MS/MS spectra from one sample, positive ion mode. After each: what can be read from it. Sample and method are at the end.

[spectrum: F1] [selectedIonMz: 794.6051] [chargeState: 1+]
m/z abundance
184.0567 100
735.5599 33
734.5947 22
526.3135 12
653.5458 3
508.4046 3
Ion formula probably C46H85NO7P+. A better scan would help confirm this. Retention time: 1301 s.

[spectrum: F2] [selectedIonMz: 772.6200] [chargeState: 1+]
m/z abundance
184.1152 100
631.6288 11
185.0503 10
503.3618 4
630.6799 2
Ion formula probably C44H87NO7P+. Much of the strong signal is not assigned to this ion. Retention time: 1310 s.

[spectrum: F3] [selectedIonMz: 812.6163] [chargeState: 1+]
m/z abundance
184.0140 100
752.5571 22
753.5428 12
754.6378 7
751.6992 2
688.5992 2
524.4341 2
Ion C46H87NO8P+, likely [M+H]+ of C46H86NO8P; structure open. Likely class: Glycerophospholipids. A better scan would help confirm this. Retention time: 1319 s.
Peak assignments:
- 753.5428: C43H78O8P+
- 752.5571: C43H79NO7P+

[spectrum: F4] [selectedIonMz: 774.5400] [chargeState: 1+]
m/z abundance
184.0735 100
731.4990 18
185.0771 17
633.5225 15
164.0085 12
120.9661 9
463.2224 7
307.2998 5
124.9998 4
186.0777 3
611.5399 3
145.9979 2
Ion formula probably C43H78NNaO7P+. A better scan would help confirm this. Retention time: 1320 s.
Peak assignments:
- 731.4990: C41H73NaO7P+
- 463.2224: C23H37NaO6P+
- 307.2998: C21H39O+
- 164.0085: C2H8NNaO4P+

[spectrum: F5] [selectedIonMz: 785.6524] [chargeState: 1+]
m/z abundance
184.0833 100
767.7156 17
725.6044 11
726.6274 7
Ion formula probably C45H90N2O6P+. A better scan would help confirm this. Retention time: 1324 s.

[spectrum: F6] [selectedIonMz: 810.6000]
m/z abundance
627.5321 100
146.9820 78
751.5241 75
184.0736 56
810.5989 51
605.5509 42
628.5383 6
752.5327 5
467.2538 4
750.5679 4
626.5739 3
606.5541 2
Ion formula probably C44H86NNaO8P+. A better scan would help confirm this. Retention time: 1324 s.
Peak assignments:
- 810.5989: C44H86NNaO8P+ (precursor)
- 751.5241: C41H77NaO8P+
- 627.5321: C39H72NaO4+
- 146.9820: C2H5NaO4P+

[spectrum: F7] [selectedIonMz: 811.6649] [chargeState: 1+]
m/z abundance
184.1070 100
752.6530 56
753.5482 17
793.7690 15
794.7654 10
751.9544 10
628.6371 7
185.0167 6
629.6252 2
Ion formula probably C47H92N2O6P+. A better scan would help confirm this. Much of the strong signal is not assigned to this ion. Retention time: 1332 s.

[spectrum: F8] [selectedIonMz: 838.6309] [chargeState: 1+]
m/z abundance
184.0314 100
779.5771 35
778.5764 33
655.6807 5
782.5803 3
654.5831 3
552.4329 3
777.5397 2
Ion C48H89NO8P+, likely [M+H]+ of C48H88NO8P; structure open. Retention time: 1338 s.
Peak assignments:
- 778.5764: C45H81NO7P+

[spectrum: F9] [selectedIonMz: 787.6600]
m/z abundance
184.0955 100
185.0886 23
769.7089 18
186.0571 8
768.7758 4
Ion formula probably C45H90N2O6P+. What was isolated is the M+2 isotope of that ion. Retention time: 1346 s.

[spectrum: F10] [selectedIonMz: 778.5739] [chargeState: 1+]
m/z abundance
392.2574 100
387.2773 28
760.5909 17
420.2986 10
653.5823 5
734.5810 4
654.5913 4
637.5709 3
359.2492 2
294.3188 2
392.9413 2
Composition C45H81NO7P+; not identified further. Likely class: Glycerophospholipids. A better scan would help confirm this. Retention time: 1349 s.
Peak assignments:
- 387.2773: C24H37NO3+•

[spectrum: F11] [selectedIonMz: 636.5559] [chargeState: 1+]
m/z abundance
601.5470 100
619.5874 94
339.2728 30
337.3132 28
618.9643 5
Composition C39H74NO5+; not identified further. A better scan would help confirm this. Retention time: 1352 s.

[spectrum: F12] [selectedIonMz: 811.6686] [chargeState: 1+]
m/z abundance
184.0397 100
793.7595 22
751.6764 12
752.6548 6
Ion C47H92N2O6P+, likely [M+H]+ of C47H91N2O6P; structure open. Likely class: Sphingolipids. A better scan would help confirm this. Retention time: 1353 s.
Peak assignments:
- 184.0397: C11H6NO2+

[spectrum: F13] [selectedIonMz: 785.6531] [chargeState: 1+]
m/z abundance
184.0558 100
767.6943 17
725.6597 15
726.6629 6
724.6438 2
Ion formula probably C45H90N2O6P+. Much of the strong signal is not assigned to this ion. Retention time: 1353 s.

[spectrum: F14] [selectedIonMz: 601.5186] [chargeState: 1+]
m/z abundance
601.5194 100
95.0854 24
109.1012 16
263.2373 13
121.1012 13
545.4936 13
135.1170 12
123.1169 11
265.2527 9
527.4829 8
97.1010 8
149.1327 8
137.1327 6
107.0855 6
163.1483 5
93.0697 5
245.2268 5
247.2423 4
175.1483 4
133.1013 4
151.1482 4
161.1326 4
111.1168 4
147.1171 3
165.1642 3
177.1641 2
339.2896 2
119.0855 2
Ion formula probably C39H69O4+. Retention time: 1353 s.
Peak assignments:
- 601.5194: C39H69O4+ (precursor)
- 545.4936: C36H65O3+
- 527.4829: C36H63O2+
- 339.2896: C21H39O3+
- 265.2527: C18H33O+
- 263.2373: C18H31O+
- 247.2423: C18H31+
- 245.2268: C18H29+
- 177.1641: C13H21+
- 175.1483: C13H19+
- 165.1642: C12H21+
- 163.1483: C12H19+
- 161.1326: C12H17+
- 151.1482: C11H19+
- 149.1327: C11H17+
- 147.1171: C11H15+
- 137.1327: C10H17+
- 135.1170: C10H15+
- 133.1013: C10H13+
- 123.1169: C9H15+
- 121.1012: C9H13+
- 119.0855: C9H11+
- 111.1168: C8H15+
- 109.1012: C8H13+
- 107.0855: C8H11+
- 97.1010: C7H13+
- 95.0854: C7H11+
- 93.0697: C7H9+

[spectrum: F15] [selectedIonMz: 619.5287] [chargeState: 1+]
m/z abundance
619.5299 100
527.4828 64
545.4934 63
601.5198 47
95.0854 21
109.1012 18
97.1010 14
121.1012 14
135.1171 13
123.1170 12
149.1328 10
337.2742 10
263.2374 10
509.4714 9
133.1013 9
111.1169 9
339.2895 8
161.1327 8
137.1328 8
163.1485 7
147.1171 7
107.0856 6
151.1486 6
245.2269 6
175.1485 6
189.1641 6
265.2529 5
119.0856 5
Ion C39H71O5+, likely [M+H]+ of C39H70O5; structure open. Retention time: 1356 s.
Peak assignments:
- 619.5299: C39H71O5+ (precursor)
- 601.5198: C39H69O4+
- 545.4934: C36H65O3+
- 527.4828: C36H63O2+
- 509.4714: C36H61O+
- 339.2895: C21H39O3+
- 337.2742: C21H37O3+
- 265.2529: C18H33O+
- 263.2374: C18H31O+
- 245.2269: C18H29+
- 189.1641: C14H21+
- 175.1485: C13H19+
- 163.1485: C12H19+
- 161.1327: C12H17+
- 151.1486: C11H19+
- 149.1328: C11H17+
- 147.1171: C11H15+
- 137.1328: C10H17+
- 135.1171: C10H15+
- 133.1013: C10H13+
- 123.1170: C9H15+
- 121.1012: C9H13+
- 119.0856: C9H11+
- 111.1169: C8H15+
- 109.1012: C8H13+
- 107.0856: C8H11+
- 97.1010: C7H13+
- 95.0854: C7H11+

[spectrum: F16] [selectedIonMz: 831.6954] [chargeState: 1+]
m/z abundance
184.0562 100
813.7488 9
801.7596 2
Ion formula probably C47H96N2O7P+. A better scan would help confirm this. Retention time: 1357 s.

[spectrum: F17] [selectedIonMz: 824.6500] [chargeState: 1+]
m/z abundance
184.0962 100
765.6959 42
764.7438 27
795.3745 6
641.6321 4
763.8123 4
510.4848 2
Probably PC O-40:4, C48H90NO7P, as [M+H]+. A better scan would help confirm this. Retention time: 1362 s.
Peak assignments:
- 184.0962: C9H14NO3+

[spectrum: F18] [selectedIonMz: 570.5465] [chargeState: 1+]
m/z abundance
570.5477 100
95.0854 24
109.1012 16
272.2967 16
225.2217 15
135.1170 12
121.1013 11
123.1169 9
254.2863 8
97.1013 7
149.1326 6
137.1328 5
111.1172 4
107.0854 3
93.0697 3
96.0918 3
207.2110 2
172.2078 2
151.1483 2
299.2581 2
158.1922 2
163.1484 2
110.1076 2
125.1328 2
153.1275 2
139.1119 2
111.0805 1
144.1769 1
Ion formula probably C35H72NO4+. A better scan would help confirm this. Retention time: 1365 s.
Peak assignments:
- 570.5477: C35H72NO4+ (precursor)
- 299.2581: C18H35O3+
- 225.2217: C15H29O+
- 207.2110: C15H27+
- 163.1484: C12H19+
- 153.1275: C10H17O+
- 151.1483: C11H19+
- 149.1326: C11H17+
- 139.1119: C9H15O+
- 137.1328: C10H17+
- 135.1170: C10H15+
- 125.1328: C9H17+
- 123.1169: C9H15+
- 121.1013: C9H13+
- 111.1172: C8H15+
- 111.0805: C7H11O+
- 109.1012: C8H13+
- 107.0854: C8H11+
- 97.1013: C7H13+
- 95.0854: C7H11+
- 93.0697: C7H9+

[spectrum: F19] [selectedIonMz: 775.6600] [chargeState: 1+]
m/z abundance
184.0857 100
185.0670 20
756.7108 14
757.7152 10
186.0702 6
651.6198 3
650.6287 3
A weak lead: PE-Cer 42:1;O2, C44H89N2O6P, [M+H]+. What was isolated is the M+2 isotope of that ion. Retention time: 1365 s.

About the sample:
Mass spectrometer: LTQ Velos ETD
Run type: pooled QC
Method: LC-MS/MS lipidomics positive mode
Data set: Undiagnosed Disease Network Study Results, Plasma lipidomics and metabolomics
